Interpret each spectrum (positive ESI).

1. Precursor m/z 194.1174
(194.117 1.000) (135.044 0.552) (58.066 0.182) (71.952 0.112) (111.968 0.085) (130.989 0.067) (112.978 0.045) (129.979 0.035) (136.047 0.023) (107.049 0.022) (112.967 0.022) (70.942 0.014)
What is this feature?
Fragments: 135.044 C8H7O2+, 107.049 C7H7O+, 58.066 C3H8N+. Likely formula C11H16NO2 ([M]+, ion C11H16NO2+). (p = 0.81). Observed at 4.1 min.
Possible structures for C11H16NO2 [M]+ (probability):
  0.48 (4-carboxyphenyl)methyl-trimethylazanium, C[N+](C)(C)Cc1ccc(C(=O)O)cc1
  0.03 (3-carboxyphenyl)methyl-trimethylazanium, C[N+](C)(C)Cc1cccc(C(=O)O)c1
  0.49 something else

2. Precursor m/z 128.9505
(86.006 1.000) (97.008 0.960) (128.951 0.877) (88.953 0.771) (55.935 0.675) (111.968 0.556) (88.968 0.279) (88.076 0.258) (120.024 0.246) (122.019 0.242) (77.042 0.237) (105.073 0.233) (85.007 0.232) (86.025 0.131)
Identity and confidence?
Reads as inorganic or metal-containing ion. This scan alone may not settle the call. (p = 0.78). Observed at 4.1 min.

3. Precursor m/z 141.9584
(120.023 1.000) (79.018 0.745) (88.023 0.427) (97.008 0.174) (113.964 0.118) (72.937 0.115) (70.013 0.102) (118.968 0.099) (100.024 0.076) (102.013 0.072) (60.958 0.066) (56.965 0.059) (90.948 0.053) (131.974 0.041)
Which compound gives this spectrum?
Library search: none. Formula: undetermined. Neutral losses: CO to 113.964. Observed at 4.2 min.

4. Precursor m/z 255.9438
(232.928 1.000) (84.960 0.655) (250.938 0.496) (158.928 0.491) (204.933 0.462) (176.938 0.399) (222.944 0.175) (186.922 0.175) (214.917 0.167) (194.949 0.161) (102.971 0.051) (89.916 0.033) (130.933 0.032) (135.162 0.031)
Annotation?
Reads as inorganic or metal-containing ion. (p = 0.80). Observed at 4.2 min.

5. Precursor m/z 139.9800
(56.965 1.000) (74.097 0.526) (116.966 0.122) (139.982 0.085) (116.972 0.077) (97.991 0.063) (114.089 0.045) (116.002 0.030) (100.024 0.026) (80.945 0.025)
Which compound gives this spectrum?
Reads as inorganic or metal-containing ion. (p = 0.80). Observed at 4.2 min.

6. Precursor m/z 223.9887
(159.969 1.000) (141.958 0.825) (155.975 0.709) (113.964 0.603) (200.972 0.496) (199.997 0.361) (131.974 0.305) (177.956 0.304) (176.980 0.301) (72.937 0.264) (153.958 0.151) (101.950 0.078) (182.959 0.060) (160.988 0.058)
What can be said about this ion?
Reads as inorganic or metal-containing ion. (p = 0.80). Observed at 4.2 min.

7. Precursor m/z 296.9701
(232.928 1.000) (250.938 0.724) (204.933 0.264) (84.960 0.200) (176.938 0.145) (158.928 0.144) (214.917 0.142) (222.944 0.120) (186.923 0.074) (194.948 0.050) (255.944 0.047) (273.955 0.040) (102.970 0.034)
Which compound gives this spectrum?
Reads as inorganic or metal-containing ion. (p = 0.80). Observed at 4.2 min.

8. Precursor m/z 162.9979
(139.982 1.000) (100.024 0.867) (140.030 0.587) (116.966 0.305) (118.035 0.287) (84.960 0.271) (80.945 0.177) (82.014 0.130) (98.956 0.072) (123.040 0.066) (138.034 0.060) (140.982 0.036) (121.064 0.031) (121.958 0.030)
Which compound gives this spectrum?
Reads as inorganic or metal-containing ion. (p = 0.80). Observed at 4.3 min.

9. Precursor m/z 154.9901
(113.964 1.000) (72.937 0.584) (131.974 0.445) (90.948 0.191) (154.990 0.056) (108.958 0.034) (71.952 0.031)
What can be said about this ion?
Reads as inorganic or metal-containing ion. (p = 0.80). Observed at 4.3 min.

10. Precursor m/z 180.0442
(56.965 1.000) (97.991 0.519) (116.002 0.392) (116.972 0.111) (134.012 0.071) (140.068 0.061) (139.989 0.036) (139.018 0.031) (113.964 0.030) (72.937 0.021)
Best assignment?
Probably not a sample metabolite as such: calcium adduct ion, CaC6H10N3O+. (p = 0.94). Observed at 4.4 min.

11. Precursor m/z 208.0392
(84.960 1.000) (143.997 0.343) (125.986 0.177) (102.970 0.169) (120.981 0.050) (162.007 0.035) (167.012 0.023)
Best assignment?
Probably not a sample metabolite as such: calcium adduct ion, CaC7H10N3O2+. (p = 0.80). Observed at 4.4 min.

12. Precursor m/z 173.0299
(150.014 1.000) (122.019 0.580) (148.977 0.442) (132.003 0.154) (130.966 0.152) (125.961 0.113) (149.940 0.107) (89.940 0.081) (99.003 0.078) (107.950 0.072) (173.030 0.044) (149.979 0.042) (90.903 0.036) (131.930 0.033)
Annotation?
Reads as inorganic or metal-containing ion. This scan alone may not settle the call. (p = 0.78). Observed at 4.4 min.

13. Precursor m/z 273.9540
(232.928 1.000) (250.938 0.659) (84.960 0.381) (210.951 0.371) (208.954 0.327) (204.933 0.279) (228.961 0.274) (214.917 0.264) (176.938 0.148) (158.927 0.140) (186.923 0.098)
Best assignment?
Reads as inorganic or metal-containing ion. (p = 0.80). Observed at 4.4 min.

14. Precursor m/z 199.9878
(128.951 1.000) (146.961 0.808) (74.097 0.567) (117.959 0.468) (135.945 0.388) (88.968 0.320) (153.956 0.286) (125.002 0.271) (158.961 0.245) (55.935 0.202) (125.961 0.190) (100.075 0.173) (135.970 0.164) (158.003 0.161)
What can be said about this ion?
Reads as inorganic or metal-containing ion. (p = 0.80). Observed at 4.4 min.

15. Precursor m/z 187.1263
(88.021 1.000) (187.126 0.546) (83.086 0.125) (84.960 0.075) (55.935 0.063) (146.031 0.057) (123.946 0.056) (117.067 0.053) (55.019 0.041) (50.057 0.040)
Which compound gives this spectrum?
Fragments: 88.021 C3H6NS+, 83.086 C6H11+. Tentatively 3-cyclohexyl-1,1-dimethylthiourea, CN(C)C(=S)NC1CCCCC1 or a related isomer (C9H18N2S, [M+H]+). (p = 0.52). Observed at 4.4 min.
Possible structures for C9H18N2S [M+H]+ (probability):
  0.34 3-cyclohexyl-1,1-dimethylthiourea, CN(C)C(=S)NC1CCCCC1
  0.66 something else

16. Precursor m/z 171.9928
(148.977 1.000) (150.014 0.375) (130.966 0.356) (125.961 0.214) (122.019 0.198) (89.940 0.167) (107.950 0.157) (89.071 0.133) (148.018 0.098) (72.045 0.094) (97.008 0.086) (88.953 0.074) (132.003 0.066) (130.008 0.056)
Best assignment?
Reads as inorganic or metal-containing ion. (p = 0.80). Observed at 4.5 min.

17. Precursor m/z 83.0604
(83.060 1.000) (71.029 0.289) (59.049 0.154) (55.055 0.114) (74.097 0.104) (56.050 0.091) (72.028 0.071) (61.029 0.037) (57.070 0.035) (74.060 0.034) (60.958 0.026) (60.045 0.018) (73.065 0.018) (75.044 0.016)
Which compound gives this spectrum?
Tentative composition C4H7N2+. Observed at 4.5 min.

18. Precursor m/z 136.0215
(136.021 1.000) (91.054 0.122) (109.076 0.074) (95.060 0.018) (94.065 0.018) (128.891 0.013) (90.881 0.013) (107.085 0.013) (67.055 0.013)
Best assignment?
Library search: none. Formula: undetermined. Observed at 4.5 min.

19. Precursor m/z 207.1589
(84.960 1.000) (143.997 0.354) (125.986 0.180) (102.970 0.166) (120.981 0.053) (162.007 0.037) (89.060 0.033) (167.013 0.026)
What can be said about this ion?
Tentative composition C10H23O4+. This spectrum alone may not be enough to confirm it. Some main peaks are unassigned, so the spectrum may be mixed. Observed at 4.5 min.

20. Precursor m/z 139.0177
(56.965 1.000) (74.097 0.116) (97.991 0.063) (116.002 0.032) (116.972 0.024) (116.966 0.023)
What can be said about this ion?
Reads as inorganic or metal-containing ion. (p = 0.80). Observed at 4.5 min.

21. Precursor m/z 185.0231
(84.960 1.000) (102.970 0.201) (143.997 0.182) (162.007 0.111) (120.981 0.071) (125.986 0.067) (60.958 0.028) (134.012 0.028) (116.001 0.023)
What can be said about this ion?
Probably not a sample metabolite as such: calcium adduct ion, CaC5H9N2O3+. (p = 0.93). Observed at 4.6 min.

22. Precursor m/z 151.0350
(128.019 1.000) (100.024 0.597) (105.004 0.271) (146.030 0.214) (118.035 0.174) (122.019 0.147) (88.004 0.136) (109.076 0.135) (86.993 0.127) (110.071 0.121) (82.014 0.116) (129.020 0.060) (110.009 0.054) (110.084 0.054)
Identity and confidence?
Probably not a sample metabolite as such: magnesium adduct ion, MgC5H7N2O2+. (p = 0.81). Observed at 4.6 min.

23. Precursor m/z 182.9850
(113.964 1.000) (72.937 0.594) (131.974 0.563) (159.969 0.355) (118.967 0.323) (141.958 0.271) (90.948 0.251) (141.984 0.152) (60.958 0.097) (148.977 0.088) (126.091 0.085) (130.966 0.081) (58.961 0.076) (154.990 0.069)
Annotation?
Reads as inorganic or metal-containing ion. (p = 0.80). Observed at 4.6 min.

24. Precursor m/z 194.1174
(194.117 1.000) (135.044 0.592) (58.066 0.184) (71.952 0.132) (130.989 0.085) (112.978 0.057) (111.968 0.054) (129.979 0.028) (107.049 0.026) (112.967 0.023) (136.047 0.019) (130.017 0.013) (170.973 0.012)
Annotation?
Likely formula C11H16NO2 ([M]+, ion C11H16NO2+). (p = 0.81). Observed at 4.6 min.
Possible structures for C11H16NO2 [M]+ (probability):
  0.48 (4-carboxyphenyl)methyl-trimethylazanium, C[N+](C)(C)Cc1ccc(C(=O)O)cc1
  0.03 (3-carboxyphenyl)methyl-trimethylazanium, C[N+](C)(C)Cc1cccc(C(=O)O)c1
  0.49 something else

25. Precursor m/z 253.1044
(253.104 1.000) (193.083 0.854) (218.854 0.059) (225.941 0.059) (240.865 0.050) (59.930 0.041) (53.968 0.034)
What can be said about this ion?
Tentative composition C11H18NaO5+. (p = 0.51). Observed at 4.6 min.

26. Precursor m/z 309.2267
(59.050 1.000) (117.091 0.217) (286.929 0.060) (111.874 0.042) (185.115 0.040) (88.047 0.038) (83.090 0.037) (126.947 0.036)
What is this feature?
Likely formula C15H32O6 ([M+H]+, ion C15H33O6+). Likely class: Organooxygen compounds. (p = 0.82). Observed at 4.7 min.
Possible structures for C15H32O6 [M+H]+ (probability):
  0.26 PPG (5), CC(O)COC(C)COC(C)COC(C)COC(C)CO
  0.74 something else

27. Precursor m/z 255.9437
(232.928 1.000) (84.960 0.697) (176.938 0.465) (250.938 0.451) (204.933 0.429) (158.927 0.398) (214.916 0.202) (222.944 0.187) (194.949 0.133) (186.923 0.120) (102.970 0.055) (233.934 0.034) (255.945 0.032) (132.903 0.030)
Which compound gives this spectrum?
Reads as inorganic or metal-containing ion. (p = 0.80). Observed at 4.7 min.

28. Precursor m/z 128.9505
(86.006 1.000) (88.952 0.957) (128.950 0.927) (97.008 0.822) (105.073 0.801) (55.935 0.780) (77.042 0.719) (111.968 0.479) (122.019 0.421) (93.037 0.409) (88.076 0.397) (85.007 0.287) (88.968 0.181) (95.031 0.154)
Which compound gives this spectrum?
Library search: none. Formula: undetermined. Observed at 4.7 min.

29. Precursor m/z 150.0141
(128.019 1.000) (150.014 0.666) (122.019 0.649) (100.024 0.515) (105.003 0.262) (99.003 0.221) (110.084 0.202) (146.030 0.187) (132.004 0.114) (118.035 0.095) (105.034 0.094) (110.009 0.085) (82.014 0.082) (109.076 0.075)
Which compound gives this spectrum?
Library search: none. Formula: undetermined. Neutral losses: H2O to 132.004, CO to 122.019. Observed at 4.7 min.

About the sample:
Source given for the study: food fermentation metagenome
MS platform: Q Exactive
Preparation in this study: Cultures extracted with solvent; analysed by C18 reversed-phase UHPLC on a Thermo Q Exactive in positive mode.
Sample: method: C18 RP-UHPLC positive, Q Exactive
Title: cheese cultures - Jan 2018
Tags: cheese, bacteria, fungi, untargeted
